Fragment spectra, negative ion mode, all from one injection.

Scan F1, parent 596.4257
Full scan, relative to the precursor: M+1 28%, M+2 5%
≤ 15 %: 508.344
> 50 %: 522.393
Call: Candidate ion formulas, none certain: C32H58N3O7- 0.26. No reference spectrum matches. Retention 3.1 min. CE 30.

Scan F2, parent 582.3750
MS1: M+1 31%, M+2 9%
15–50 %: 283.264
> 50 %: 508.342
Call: Likely the lipid LPC 18:0 (C26H54NO7P, [M+CH3COO]-). Retention 3.1 min. CE 30.
Fragment ions: m/z 508.342 C25H51NO7P-; m/z 283.264 C18H35O2-

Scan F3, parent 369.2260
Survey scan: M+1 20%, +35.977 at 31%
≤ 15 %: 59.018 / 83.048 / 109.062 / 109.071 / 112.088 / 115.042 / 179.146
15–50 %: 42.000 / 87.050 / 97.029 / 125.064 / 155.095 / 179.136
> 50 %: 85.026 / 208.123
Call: Best ion formula, uncertain: C20H33O6-. This scan alone may not settle the call. Much of the strong signal is not assigned to this ion. Retention 3.0 min. CE 30.

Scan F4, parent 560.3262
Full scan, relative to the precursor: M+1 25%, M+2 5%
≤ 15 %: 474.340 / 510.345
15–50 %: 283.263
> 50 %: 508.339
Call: Best ion formula, uncertain: C26H54ClNO7P-. What was isolated is the M+2 isotope of that ion. Retention 3.0 min. CE 30.

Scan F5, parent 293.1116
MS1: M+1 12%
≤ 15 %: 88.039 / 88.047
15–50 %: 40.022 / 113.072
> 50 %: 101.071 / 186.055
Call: Fragments with one fitting formula: 113.072 C5H9N2O-, 101.071 C4H9N2O-, 88.039 C3H6NO2-. Formula: undetermined. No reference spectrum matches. Retention 3.0 min. CE 30.

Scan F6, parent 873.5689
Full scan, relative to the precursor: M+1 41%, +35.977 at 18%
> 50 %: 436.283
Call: Composition C42H87N2O12P2-; not identified further. This ion alone may not settle the call. Retention 3.0 min. CE 30.

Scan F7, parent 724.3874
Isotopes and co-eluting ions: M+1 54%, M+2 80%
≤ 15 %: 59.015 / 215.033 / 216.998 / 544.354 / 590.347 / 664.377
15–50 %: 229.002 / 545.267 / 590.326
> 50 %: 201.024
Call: Candidate ion formulas, none certain: C37H58NO13- 0.18. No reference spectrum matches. Retention 3.1 min. CE 30.

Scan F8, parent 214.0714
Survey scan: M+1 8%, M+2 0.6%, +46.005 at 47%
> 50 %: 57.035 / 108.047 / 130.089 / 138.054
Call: Composition C9H12NO5-; not identified further. This ion alone may not settle the call. Retention 3.0 min. CE 30.

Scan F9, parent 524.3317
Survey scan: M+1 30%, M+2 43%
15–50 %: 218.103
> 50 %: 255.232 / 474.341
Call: Composition C25H51NO8P-; not identified further. This ion alone may not settle the call. Retention 3.0 min. CE 30.

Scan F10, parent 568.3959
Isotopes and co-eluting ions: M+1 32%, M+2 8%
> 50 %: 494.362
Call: Likely formula C26H56NO6P ([M+CH3COO]-, ion C28H59NO8P-). Likely class: Glycerophospholipids. This scan alone may not settle the call. Retention 3.1 min. CE 30.
Fragment ions: m/z 494.362 C25H53NO6P-

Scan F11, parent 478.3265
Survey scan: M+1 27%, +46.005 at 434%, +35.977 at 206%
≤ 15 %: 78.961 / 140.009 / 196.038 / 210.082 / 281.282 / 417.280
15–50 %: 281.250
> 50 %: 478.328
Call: Likely the lipid LPE O-19:1 (C24H50NO6P, [M-H]-). Retention 3.0 min. CE 30.
Fragment ions: m/z 478.328 C24H49NO6P- (precursor); m/z 281.282 C19H37O-; m/z 281.250 C18H33O2-; m/z 196.038 C5H11NO5P-

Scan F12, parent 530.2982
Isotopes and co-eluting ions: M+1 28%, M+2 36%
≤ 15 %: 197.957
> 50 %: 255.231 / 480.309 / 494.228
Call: Composition C24H50ClNO7P-; not identified further. Likely class: Glycerophospholipids. Retention 3.0 min. CE 30.
Fragment ions: m/z 255.231 C16H31O2-

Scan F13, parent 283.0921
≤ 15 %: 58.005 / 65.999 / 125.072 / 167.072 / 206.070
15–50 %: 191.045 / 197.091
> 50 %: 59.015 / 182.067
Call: Best ion formula, uncertain: C12H15N2O6-. Retention 3.1 min. CE 30.

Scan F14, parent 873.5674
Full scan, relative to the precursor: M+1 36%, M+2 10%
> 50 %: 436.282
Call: Likely the lipid LPE O-16:1 (C21H44NO6P, [2M-H]-). This ion alone may not settle the call. Retention 3.0 min. CE 30.

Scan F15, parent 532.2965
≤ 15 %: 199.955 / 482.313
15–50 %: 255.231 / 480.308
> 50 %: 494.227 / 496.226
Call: Best ion formula, uncertain: C24H50ClNO7P-. What was isolated is the M+2 isotope of that ion. The spectrum may be mixed. Retention 3.0 min. CE 30.

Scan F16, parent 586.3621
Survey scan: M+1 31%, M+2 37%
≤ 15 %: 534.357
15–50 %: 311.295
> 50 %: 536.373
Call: Best ion formula, uncertain: C28H58ClNO7P-. This scan alone may not settle the call. Retention 3.0 min. CE 30.

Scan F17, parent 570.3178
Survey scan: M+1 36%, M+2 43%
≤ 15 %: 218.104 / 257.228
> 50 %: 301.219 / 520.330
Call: Candidate ion formulas, none certain: C29H49NO8P- 0.51. The first would be C29H50NO8P as [M-H]-. Under C29H49NO8P-: assigned ions: 301.219 C20H29O2-, 257.228 C19H29-, 218.104 C9H16NO5-. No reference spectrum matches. Retention 3.0 min. CE 30.

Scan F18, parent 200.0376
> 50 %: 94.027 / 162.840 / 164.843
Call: Best ion formula, uncertain: C8H10NO3S-. This ion alone may not settle the call. Much of the strong signal is not assigned to this ion. Retention 3.0 min. CE 30.

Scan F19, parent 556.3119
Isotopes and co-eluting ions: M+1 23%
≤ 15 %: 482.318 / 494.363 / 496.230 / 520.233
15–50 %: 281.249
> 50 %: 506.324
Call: A weak lead: LPC 18:1, C26H52NO7P, [M+Cl]-. This scan alone may not settle the call. Retention 3.1 min. CE 30.
Fragment ions: m/z 281.249 C18H33O2-

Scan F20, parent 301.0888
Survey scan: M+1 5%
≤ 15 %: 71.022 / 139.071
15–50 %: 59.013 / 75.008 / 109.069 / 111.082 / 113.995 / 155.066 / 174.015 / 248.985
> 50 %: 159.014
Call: Fragments with one fitting formula: 75.008 C2H3O3-, 59.013 C2H3O2-. Formula: undetermined. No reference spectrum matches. Retention 3.1 min. CE 30.

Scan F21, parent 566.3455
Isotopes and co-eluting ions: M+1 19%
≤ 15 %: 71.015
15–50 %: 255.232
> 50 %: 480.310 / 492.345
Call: Losses from the precursor: C2H2O3 to 492.345. Candidate ion formulas, none certain: C27H53NO9P- 0.76. Under C27H53NO9P-: fragments: 492.345 C25H51NO6P-, 480.310 C23H47NO7P-, 255.232 C16H31O2-. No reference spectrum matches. Retention 3.1 min. CE 30.

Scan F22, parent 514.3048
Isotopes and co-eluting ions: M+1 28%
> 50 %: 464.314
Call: Likely formula C24H50NO6P ([M+Cl]-, ion C24H50ClNO6P-). Retention 3.0 min. CE 30.

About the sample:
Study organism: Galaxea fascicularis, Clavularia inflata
Acquired on: ABI Sciex 6600 TripleTOF
Sample: material: whole coral holobiont; treatment: control (27 °C); method: HILIC, negative mode; time: 72 h; chromatography: HILIC; ACQUITY UPLC BEH Amide (100 x 2.1mm,1.7um)
Project: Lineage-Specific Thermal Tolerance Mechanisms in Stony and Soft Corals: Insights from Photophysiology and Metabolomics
